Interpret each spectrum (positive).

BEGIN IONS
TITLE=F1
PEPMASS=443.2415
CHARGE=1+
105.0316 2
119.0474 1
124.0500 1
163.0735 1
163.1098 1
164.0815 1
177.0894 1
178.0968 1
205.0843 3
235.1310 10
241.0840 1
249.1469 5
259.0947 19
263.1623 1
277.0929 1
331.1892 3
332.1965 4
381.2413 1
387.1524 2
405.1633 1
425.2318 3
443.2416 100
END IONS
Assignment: Tentatively the lipid FA 24:6;O4 (C24H36O6, [M+Na]+). (p = 0.61). RT = 12.5 min

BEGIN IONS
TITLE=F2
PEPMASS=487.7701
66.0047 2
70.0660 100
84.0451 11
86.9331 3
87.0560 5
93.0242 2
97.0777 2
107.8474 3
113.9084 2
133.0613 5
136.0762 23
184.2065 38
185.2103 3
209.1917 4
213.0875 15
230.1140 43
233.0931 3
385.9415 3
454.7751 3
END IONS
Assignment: Low-mass fragments fit 136.0762 C8H10NO+, 84.0451 C4H6NO+. Possible markers: 136.0762 (tyrosine immonium). RT = 12.5 min

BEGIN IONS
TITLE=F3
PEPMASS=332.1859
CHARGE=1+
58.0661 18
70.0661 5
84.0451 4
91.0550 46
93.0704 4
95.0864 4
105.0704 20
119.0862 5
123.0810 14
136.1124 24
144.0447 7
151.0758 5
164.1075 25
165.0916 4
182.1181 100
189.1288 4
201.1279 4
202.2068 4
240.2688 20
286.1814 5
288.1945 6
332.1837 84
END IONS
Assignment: Candidate ion formulas, none certain: C19H26NO4+ 0.75. Top candidate: [M+H]+ of C19H25NO4. Under C19H26NO4+: fragment formulas: 182.1181 C10H16NO2+, 91.0550 C7H7+. RT = 12.5 min

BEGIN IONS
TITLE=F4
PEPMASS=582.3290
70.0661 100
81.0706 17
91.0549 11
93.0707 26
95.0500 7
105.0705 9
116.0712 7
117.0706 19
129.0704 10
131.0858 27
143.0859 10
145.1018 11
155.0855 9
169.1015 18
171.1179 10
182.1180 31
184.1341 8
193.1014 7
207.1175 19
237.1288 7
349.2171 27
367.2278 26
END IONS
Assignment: Ion formula probably C30H48NO10+. A better scan would help confirm this. (p = 0.82). RT = 12.5 min

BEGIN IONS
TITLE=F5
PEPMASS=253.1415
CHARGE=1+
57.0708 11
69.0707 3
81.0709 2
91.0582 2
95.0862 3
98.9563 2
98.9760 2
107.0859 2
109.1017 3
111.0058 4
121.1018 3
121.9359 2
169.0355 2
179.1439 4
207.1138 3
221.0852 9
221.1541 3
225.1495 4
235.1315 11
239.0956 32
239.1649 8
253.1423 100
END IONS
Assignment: Ion formula probably C12H22NaO4+. This ion alone may not settle the call. RT = 12.5 min

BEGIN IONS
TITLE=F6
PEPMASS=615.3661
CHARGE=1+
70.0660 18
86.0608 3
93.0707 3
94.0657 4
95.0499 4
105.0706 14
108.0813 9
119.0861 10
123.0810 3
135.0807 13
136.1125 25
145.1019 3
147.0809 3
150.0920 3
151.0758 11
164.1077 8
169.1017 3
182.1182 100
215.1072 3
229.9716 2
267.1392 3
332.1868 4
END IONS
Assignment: Candidate ion formulas, none certain: C34H51N2O8+ 0.32. Low-mass fragments fit 164.1077 C10H14NO+, 136.1125 C9H14N+, 135.0807 C9H11O+, 119.0861 C9H11+, 108.0813 C7H10N+, 105.0706 C8H9+. RT = 12.5 min

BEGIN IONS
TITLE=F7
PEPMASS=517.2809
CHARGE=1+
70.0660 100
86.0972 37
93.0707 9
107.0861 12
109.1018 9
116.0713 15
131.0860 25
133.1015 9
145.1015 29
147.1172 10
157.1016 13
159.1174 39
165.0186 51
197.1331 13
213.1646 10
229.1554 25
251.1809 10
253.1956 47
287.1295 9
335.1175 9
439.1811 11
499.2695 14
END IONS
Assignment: Low-mass fragments fit 159.1174 C12H15+, 157.1016 C12H13+, 147.1172 C11H15+, 145.1015 C11H13+, 131.0860 C10H11+, 116.0713 C5H10NO2+, 107.0861 C8H11+, 86.0972 C5H12N+. Possible markers: 86.0972 (leucine or isoleucine immonium). RT = 12.5 min

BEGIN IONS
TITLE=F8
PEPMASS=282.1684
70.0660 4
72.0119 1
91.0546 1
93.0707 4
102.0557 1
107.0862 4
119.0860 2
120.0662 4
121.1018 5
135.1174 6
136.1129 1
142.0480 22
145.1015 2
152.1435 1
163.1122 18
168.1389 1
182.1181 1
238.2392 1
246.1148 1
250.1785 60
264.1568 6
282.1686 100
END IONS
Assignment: Assigned ions: 163.1122 C11H15O+, 142.0480 C4H9NNaO3+. Likely formula C13H25NO4 ([M+Na]+, ion C13H25NNaO4+). RT = 12.5 min

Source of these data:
Species: Bacillus amyloliquefaciens
Mass spectrometer: Q Exactive
Study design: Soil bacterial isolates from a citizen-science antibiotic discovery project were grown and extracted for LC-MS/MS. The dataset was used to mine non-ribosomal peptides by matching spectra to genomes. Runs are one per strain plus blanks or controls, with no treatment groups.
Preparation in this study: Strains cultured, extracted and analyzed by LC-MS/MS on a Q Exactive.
This injection: strain: GZYCT-4
Project: Tiny Earth JGI strains Batch 1
